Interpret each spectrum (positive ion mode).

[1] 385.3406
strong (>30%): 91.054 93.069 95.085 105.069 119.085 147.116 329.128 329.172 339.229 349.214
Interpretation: Small ions: 147.116 C11H15+, 119.085 C9H11+, 105.069 C8H9+, 95.085 C7H11+, 93.069 C7H9+, 91.054 C7H7+. It comes off at 1630 s.

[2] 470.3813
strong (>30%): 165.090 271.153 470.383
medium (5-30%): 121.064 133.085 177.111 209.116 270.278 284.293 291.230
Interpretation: Ranked ion formulas (unconfirmed): C27H52NO5+ (93% of fragment height). Under C27H52NO5+: peaks explained: 284.293 C18H38NO+, 271.153 C14H23O5+, 270.278 C17H36NO+, 209.116 C12H17O3+, 165.090 C10H13O2+, 121.064 C8H9O+. It comes off at 1304 s.

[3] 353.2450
strong (>30%): 297.183 [C20H25O2+ (loss of C4H8)]
medium (5-30%): 165.960 241.123 272.911 287.094
weak (<5%): 155.132 259.081
Interpretation: Best ion formula, uncertain: C24H33O2+. Estimated probability 0.83. It comes off at 2206 s.

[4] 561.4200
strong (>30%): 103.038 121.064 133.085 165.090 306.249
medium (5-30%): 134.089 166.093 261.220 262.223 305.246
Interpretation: Ranked ion formulas (unconfirmed): C28H57N4O7+ (89% of fragment height). Small ions: 133.085 C6H13O3+, 121.064 C8H9O+, 103.038 C4H7O3+. It comes off at 990 s.

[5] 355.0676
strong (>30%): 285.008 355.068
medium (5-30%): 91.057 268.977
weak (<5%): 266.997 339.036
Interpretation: Reads as siloxane background ion. Estimated probability 0.95. It comes off at 3284 s.

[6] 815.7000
strong (>30%): 184.000 [C3H7NO6P+]
medium (5-30%): 630.560 674.629 797.712
weak (<5%): 185.021
Interpretation: Tentatively the lipid SM 42:1;O2 (C47H95N2O6P, [M+H]+). Estimated probability 0.50. It comes off at 3382 s.

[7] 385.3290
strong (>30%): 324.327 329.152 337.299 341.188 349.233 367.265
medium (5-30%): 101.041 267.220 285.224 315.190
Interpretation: Ion formula C23H45O4+; adduct and structure open. This scan alone may not settle the call. Some main peaks are unassigned, so the spectrum may be mixed. It comes off at 1505 s.

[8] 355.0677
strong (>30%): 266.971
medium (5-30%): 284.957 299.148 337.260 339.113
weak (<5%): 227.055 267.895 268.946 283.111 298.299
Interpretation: Reads as siloxane background ion. This scan alone may not settle the call. Estimated probability 0.93. It comes off at 1935 s.

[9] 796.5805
strong (>30%): 184.051
medium (5-30%): 198.069 737.532 [C42H76NO7P+•]
weak (<5%): 185.048 613.552 655.699 749.658 778.748
Interpretation: Best ion formula, uncertain: C45H83NO8P+. Estimated probability 0.54. It comes off at 2286 s.

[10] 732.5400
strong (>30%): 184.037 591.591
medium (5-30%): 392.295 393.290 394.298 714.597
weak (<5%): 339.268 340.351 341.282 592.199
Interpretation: Ranked ion formulas (unconfirmed): C40H80NO6P2+ (81% of fragment height). It comes off at 3241 s.

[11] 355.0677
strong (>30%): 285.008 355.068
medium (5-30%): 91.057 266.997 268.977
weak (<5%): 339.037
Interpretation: Reads as siloxane background ion. Estimated probability 0.95. It comes off at 3409 s.

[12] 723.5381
strong (>30%): 540.472
medium (5-30%): 146.981 [C2H5NaO4P+] 184.072 664.464 [C36H68NNaO6P+ (loss of C3H9N)]
weak (<5%): 500.480 518.490
Interpretation: Tentatively the lipid SM 34:2;O2 (C39H77N2O6P, [M+Na]+). Estimated probability 0.53. It comes off at 1989 s.

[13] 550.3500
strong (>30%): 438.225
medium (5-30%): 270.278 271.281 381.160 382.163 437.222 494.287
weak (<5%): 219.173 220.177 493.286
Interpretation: Ranked ion formulas (unconfirmed): C34H48NO5+ (60% of fragment height). Neutral losses: C4H8 to 494.287. It comes off at 1822 s.

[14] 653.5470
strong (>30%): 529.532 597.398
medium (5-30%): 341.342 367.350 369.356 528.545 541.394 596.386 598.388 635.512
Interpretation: Best ion formula, uncertain: C41H74NaO4+. This ion alone may not settle the call. Some main peaks are unassigned, so the spectrum may be mixed. It comes off at 2088 s.

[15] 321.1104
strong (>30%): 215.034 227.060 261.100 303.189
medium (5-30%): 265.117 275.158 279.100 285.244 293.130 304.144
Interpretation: Ion formula C20H17O4+; adduct and structure open. This scan alone may not settle the call. Some main peaks are unassigned, so the spectrum may be mixed. It comes off at 593 s.

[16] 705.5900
strong (>30%): 184.000 [C3H7NO6P+]
medium (5-30%): 185.031 [C3H10N2O5P+] 579.367 687.600
Interpretation: Best ion formula, uncertain: C39H82N2O6P+. This scan alone may not settle the call. Estimated probability 0.50. It comes off at 3752 s.

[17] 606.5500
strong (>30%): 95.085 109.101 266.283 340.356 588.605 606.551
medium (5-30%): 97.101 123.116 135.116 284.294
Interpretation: Small ions: 135.116 C10H15+, 123.116 C9H15+, 109.101 C8H13+, 97.101 C7H13+, 95.085 C7H11+. It comes off at 3510 s.

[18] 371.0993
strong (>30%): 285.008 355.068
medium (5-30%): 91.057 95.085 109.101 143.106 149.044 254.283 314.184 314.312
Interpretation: Small ions: 143.106 C8H15O2+, 109.101 C8H13+, 95.085 C7H11+. It comes off at 1785 s.

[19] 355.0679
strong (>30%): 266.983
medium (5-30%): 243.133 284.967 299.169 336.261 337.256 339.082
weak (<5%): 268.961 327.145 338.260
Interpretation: Reads as siloxane background ion. This scan alone may not settle the call. Estimated probability 0.93. It comes off at 1797 s.

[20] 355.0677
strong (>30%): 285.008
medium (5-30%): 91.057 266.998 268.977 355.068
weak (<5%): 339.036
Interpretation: Reads as siloxane background ion. Estimated probability 0.95. It comes off at 2606 s.

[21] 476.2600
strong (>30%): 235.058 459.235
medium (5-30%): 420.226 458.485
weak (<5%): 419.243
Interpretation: Neutral losses: NH3 to 459.235. It comes off at 695 s.

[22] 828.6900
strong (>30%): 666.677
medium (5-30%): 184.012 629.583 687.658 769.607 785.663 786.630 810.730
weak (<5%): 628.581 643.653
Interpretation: Best ion formula, uncertain: C48H94NO9+. This scan alone may not settle the call. It comes off at 3280 s.

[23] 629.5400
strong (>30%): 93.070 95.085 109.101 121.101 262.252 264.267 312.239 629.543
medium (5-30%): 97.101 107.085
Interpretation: Ranked ion formulas (unconfirmed): C36H73N2O6+ (92% of fragment height). Small ions: 121.101 C9H13+, 109.101 C8H13+, 107.085 C8H11+, 97.101 C7H13+, 95.085 C7H11+, 93.070 C7H9+. It comes off at 3166 s.

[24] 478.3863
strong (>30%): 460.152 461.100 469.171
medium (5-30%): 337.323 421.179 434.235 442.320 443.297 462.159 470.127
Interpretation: Best ion formula, uncertain: C29H52NO4+. Some main peaks are unassigned, so the spectrum may be mixed. It comes off at 59 s.

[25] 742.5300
strong (>30%): 601.544
medium (5-30%): 184.038 [C11H6NO2+] 599.573 600.625 683.498
weak (<5%): 602.163
Interpretation: Best ion formula, uncertain: C39H78NNaO8P+. This scan alone may not settle the call. Estimated probability 0.69. It comes off at 2386 s.

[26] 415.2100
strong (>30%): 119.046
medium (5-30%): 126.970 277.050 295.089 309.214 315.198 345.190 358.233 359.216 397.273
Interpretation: Best ion formula, uncertain: C24H31O6+. This scan alone may not settle the call. Some main peaks are unassigned, so the spectrum may be mixed. It comes off at 1413 s.

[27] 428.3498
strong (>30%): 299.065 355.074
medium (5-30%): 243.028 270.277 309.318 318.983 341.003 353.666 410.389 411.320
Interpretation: Best ion formula, uncertain: C28H46NO2+. Some main peaks are unassigned, so the spectrum may be mixed. It comes off at 1892 s.

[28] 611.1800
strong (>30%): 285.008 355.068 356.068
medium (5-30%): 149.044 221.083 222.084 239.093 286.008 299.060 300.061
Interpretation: Reads as siloxane background ion. This scan alone may not settle the call. Estimated probability 0.91. It comes off at 2901 s.

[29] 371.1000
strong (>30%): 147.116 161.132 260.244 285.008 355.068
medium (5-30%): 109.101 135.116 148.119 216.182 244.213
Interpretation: Reads as siloxane background ion. Estimated probability 0.95. It comes off at 2426 s.

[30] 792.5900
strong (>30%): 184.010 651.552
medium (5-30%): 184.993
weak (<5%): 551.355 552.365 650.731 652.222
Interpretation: Best ion formula, uncertain: C46H83NO7P+. This scan alone may not settle the call. It comes off at 2403 s.

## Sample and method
Organism or sample type: Homo sapiens
Acquired on: LTQ Orbitrap Velos
Preparation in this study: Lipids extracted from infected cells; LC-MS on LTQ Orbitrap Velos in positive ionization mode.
Time: 0 h post-infection
Material: cells
Method: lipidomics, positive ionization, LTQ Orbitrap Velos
Strain: 2B4
Dose: MOI 5
Treatment: icSARS-CoV infection
Study: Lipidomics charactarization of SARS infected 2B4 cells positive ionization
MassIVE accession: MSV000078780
